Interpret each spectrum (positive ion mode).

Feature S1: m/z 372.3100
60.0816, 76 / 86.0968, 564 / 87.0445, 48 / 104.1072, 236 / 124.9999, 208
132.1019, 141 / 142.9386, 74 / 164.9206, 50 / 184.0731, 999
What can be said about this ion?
By mass alone: 104.1072 C5H14NO+, 86.0968 C5H12N+, 60.0816 C3H10N+. RT = 0.5 min

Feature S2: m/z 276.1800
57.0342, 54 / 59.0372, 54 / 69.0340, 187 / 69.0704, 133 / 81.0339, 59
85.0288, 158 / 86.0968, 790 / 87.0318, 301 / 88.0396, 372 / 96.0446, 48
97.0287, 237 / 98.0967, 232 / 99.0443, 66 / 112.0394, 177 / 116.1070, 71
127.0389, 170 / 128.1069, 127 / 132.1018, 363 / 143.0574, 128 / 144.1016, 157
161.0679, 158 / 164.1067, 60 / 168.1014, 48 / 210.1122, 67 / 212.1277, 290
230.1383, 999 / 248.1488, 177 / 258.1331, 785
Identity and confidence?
Likely inorganic or metal-containing ion. A better scan would help confirm this. Estimated probability 0.78. RT = 0.5 min

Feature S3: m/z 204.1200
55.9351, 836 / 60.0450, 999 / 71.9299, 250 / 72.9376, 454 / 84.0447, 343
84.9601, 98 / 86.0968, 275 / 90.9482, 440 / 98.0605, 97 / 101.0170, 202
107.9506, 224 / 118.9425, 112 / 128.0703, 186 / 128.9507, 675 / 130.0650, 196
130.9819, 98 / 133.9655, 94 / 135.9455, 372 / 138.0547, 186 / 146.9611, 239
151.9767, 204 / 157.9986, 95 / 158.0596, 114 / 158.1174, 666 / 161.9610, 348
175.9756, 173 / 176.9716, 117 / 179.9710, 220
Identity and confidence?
Likely inorganic or metal-containing ion. A better scan would help confirm this. Estimated probability 0.78. RT = 0.5 min

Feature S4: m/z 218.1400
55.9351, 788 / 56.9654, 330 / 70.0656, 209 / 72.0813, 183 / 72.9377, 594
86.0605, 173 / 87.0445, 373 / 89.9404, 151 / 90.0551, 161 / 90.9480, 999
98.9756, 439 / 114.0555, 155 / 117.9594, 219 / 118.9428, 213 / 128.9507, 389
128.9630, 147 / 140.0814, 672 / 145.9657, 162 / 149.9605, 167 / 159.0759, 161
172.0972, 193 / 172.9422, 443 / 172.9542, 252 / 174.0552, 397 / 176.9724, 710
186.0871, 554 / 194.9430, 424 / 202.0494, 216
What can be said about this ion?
Ion formula C10H20NO4+; adduct and structure open. A better scan would help confirm this. Much of the strong signal is not assigned to this ion. RT = 0.5 min

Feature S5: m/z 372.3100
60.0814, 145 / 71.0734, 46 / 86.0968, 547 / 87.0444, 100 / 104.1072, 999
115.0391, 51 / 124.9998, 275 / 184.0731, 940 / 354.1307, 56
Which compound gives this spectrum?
By mass alone: 115.0391 C5H7O3+, 104.1072 C5H14NO+, 87.0444 C4H7O2+, 86.0968 C5H12N+, 60.0814 C3H10N+. RT = 0.5 min

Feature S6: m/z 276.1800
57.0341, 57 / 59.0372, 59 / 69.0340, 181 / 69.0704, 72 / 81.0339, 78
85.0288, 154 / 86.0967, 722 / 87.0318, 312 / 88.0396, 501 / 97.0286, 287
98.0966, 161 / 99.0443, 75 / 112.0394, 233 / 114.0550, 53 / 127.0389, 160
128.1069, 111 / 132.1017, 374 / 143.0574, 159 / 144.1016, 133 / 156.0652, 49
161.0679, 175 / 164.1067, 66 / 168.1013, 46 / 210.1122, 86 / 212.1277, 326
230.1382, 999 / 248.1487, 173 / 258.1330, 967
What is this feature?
Likely inorganic or metal-containing ion. A better scan would help confirm this. Estimated probability 0.78. RT = 0.5 min

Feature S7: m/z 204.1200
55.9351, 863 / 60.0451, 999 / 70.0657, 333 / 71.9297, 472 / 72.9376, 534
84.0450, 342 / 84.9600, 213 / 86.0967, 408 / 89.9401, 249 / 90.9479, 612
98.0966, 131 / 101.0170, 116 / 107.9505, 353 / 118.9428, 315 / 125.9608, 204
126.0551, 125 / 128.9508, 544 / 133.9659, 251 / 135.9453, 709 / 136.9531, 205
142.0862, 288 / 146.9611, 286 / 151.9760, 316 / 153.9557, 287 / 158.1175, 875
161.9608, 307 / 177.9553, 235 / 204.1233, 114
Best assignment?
Likely inorganic or metal-containing ion. A better scan would help confirm this. Estimated probability 0.78. RT = 0.5 min

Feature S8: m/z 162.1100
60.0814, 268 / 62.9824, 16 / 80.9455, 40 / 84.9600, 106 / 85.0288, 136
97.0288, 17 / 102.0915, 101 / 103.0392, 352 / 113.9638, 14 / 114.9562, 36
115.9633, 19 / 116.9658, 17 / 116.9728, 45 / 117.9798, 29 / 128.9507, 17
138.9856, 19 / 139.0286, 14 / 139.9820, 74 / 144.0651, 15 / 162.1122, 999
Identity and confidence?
Likely inorganic or metal-containing ion. A better scan would help confirm this. Estimated probability 0.78. RT = 0.5 min

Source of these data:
Instrument: Q Exactive
Study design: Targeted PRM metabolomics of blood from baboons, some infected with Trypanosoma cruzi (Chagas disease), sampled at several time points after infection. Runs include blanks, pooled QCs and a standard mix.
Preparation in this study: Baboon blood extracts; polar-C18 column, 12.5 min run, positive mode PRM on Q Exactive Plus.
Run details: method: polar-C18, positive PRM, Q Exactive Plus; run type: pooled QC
Project: Massive UTEP BB Pos PRM 04192019
MassIVE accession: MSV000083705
